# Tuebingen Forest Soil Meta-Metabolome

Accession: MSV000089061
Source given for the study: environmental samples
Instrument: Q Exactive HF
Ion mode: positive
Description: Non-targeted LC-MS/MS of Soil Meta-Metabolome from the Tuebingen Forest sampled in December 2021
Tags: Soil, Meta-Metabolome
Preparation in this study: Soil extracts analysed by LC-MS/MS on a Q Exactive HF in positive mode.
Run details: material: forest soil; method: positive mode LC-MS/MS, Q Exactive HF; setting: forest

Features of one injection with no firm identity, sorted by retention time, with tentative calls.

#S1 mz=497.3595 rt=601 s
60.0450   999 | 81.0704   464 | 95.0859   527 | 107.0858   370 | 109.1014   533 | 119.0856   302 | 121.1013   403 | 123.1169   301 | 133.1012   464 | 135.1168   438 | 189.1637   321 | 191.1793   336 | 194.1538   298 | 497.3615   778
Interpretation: Best ion formula, uncertain: C27H49N2O6+. Another ion of the same compound would help confirm this.
Fragment ions: m/z 60.0450 C2H6NO+; m/z 81.0704 C6H9+; m/z 95.0859 C7H11+; m/z 107.0858 C8H11+; m/z 109.1014 C8H13+; m/z 119.0856 C9H11+; m/z 189.1637 C14H21+; m/z 191.1793 C14H23+; m/z 194.1538 C12H20NO+; m/z 497.3615 C27H49N2O6+ precursor

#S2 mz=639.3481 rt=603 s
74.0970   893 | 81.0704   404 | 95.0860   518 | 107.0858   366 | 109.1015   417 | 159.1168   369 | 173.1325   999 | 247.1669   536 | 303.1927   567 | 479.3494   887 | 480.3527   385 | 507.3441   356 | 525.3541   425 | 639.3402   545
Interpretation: By mass alone: 109.1015 C8H13+, 107.0858 C8H11+, 95.0860 C7H11+.

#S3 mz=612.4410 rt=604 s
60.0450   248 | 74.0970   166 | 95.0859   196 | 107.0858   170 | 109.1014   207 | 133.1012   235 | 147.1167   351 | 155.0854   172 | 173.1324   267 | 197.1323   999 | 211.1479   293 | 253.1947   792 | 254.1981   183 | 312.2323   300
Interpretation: Candidate ion formulas, none certain: C41H58NO3+, score 0.75. If C41H58NO3+: fragments: 312.2323 C21H30NO+, 253.1947 C19H25+, 211.1479 C16H19+, 197.1323 C15H17+, 155.0854 C12H11+, 109.1014 C8H13+, 107.0858 C8H11+, 95.0859 C7H11+, 74.0970 C4H12N+, 60.0450 C2H6NO+.

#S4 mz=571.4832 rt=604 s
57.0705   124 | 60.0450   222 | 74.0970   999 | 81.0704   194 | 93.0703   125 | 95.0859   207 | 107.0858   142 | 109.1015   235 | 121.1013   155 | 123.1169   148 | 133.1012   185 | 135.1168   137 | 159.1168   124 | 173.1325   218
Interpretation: By mass alone: 109.1015 C8H13+, 107.0858 C8H11+, 95.0859 C7H11+, 93.0703 C7H9+, 81.0704 C6H9+.

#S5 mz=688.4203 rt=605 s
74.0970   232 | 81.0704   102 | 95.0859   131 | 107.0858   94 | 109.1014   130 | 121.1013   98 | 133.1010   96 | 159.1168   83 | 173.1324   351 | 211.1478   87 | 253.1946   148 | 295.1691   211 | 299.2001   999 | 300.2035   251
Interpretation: By mass alone: 109.1014 C8H13+, 107.0858 C8H11+, 95.0859 C7H11+, 81.0704 C6H9+.

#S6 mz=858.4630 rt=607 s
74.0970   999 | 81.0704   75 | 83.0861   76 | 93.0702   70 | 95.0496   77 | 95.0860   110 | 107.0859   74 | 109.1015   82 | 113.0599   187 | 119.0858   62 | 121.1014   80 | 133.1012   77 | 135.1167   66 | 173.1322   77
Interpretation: By mass alone: 119.0858 C9H11+, 113.0599 C6H9O2+, 109.1015 C8H13+, 107.0859 C8H11+, 95.0860 C7H11+, 95.0496 C6H7O+, 93.0702 C7H9+, 83.0861 C6H11+, 81.0704 C6H9+.

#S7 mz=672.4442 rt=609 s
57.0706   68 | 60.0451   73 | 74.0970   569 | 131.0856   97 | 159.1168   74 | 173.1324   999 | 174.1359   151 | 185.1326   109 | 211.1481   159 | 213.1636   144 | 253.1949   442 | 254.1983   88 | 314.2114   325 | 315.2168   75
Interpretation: Not annotated.

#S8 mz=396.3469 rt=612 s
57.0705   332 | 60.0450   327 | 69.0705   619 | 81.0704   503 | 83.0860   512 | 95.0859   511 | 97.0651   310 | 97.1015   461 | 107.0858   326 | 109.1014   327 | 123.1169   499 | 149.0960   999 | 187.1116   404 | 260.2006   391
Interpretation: Best ion formula, uncertain: C24H46NO3+.
Fragment ions: m/z 57.0705 C4H9+; m/z 69.0705 C5H9+; m/z 81.0704 C6H9+; m/z 83.0860 C6H11+; m/z 95.0859 C7H11+; m/z 97.0651 C6H9O+; m/z 97.1015 C7H13+; m/z 107.0858 C8H11+; m/z 109.1014 C8H13+; m/z 149.0960 C10H13O+; m/z 187.1116 C13H15O+

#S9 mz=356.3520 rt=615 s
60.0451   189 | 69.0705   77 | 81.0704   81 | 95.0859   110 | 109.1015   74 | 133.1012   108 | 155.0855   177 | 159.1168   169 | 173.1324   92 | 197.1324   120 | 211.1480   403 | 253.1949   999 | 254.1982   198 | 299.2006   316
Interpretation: Ion formula C22H46NO2+; adduct and structure open. Another ion of the same compound would help confirm this. Much of the strong signal is not assigned to this ion.

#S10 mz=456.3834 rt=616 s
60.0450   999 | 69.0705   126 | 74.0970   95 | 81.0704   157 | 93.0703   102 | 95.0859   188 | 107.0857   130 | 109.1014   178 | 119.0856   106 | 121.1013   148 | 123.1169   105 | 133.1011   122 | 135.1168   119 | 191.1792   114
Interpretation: Best ion formula, uncertain: C30H50NO2+.
Fragment ions: m/z 60.0450 C2H6NO+; m/z 69.0705 C5H9+; m/z 74.0970 C4H12N+; m/z 81.0704 C6H9+; m/z 93.0703 C7H9+; m/z 95.0859 C7H11+; m/z 107.0857 C8H11+; m/z 109.1014 C8H13+; m/z 119.0856 C9H11+; m/z 191.1792 C14H23+

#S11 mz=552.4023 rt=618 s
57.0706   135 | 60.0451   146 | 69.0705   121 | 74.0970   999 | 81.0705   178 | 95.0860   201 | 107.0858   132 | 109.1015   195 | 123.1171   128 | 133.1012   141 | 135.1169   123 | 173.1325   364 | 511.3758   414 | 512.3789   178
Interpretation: By mass alone: 109.1015 C8H13+, 107.0858 C8H11+, 95.0860 C7H11+.

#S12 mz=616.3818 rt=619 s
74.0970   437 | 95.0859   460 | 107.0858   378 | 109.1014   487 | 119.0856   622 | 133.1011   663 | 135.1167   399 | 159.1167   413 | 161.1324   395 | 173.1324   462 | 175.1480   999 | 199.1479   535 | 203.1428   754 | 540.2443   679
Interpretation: By mass alone: 119.0856 C9H11+, 109.1014 C8H13+, 107.0858 C8H11+, 95.0859 C7H11+, 74.0970 C4H12N+.

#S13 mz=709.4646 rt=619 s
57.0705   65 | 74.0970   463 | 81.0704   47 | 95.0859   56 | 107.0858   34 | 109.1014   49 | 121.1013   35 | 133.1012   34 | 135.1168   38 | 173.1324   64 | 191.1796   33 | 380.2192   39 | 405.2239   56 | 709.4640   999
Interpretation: By mass alone: 109.1014 C8H13+, 107.0858 C8H11+, 95.0859 C7H11+, 81.0704 C6H9+, 74.0970 C4H12N+.

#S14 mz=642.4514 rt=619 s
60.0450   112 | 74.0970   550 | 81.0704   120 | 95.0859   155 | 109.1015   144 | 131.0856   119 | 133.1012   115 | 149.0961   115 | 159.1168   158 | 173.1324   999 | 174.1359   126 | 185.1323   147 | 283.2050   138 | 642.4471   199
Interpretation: By mass alone: 149.0961 C10H13O+, 109.1015 C8H13+, 95.0859 C7H11+, 81.0704 C6H9+.

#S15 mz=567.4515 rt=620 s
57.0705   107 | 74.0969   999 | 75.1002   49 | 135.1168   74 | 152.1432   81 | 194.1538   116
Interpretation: Candidate ion formulas, none certain: C36H59N2O3+, score 0.61. Top candidate: [M+H]+ of C36H58N2O3. If C36H59N2O3+: main product ions: 194.1538 C12H20NO+, 152.1432 C10H18N+, 74.0969 C4H12N+, 57.0705 C4H9+.
